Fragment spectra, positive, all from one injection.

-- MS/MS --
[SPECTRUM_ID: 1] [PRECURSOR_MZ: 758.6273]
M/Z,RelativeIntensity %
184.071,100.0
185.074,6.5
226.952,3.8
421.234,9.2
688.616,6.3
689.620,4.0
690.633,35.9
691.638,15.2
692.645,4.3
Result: Tentatively the lipid SM 38:2;O2 (C43H85N2O6P, [M+H]+). What was isolated is the M+1 isotope of that ion. Eluted at 12.0 min.

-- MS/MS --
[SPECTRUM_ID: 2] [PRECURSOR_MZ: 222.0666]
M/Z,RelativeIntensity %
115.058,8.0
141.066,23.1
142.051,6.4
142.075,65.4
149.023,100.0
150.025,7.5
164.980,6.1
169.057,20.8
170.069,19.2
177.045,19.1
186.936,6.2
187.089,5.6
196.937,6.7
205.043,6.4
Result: Tentative composition C12H13ClNO+. This scan alone may not settle the call. Some main peaks are unassigned, so the spectrum may be mixed. Eluted at 13.8 min.

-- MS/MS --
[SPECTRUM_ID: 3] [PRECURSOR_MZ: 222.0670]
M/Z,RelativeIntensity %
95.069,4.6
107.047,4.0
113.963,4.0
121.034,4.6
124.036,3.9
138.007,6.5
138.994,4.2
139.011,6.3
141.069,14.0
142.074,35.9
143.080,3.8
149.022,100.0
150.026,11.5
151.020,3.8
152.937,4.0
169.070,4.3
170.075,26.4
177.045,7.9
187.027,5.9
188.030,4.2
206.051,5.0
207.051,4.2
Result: The ion is C12H13ClNO+. Some main peaks are unassigned, so the spectrum may be mixed. Eluted at 13.3 min.

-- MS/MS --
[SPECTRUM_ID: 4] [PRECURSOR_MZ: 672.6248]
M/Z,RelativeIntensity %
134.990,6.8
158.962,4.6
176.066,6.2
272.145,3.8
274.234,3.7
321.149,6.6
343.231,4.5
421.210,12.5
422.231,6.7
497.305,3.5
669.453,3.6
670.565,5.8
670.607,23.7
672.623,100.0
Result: Tentative composition C42H83NNaO3+. Another ion of the same compound would help confirm this. Eluted at 12.0 min.

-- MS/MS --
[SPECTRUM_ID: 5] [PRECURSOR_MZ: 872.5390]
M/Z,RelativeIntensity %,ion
146.980,100.0,C2H5NaO4P+
147.984,4.5,
184.070,10.2,
200.951,9.5,
226.946,8.9,
263.228,6.9,
280.898,4.6,
362.931,6.6,
465.235,5.0,
599.487,13.6,
600.506,7.3,
601.504,3.8,
619.475,8.0,
620.482,4.6,
621.281,4.3,
621.482,83.7,
622.416,4.3,
622.481,31.4,
623.493,9.8,
743.452,6.4,
745.343,3.8,
745.482,62.7,
746.374,6.0,
746.468,26.2,
747.468,5.0,
748.488,4.4,
802.546,4.4,
804.554,92.9,
805.380,4.8,
805.461,6.3,
805.548,55.4,
806.486,8.1,
806.554,18.7,
807.570,5.0,
808.576,4.4,
810.585,6.5,
Result: Tentative composition C47H80NNaO10P+. Another ion of the same compound would help confirm this. Eluted at 12.3 min.

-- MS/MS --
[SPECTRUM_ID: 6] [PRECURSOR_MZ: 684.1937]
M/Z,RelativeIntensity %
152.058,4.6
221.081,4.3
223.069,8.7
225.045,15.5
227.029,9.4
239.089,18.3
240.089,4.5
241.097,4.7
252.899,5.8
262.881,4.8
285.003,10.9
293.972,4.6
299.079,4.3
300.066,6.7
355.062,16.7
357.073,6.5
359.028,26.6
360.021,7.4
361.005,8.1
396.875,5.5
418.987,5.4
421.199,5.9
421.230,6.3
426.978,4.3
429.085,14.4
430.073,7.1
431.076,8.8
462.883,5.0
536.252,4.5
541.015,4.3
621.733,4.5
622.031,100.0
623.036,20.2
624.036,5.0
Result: Reads as siloxane background ion. This scan alone may not settle the call. Eluted at 12.7 min.

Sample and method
Source given for the study: animalia
MS platform: maXis
Preparation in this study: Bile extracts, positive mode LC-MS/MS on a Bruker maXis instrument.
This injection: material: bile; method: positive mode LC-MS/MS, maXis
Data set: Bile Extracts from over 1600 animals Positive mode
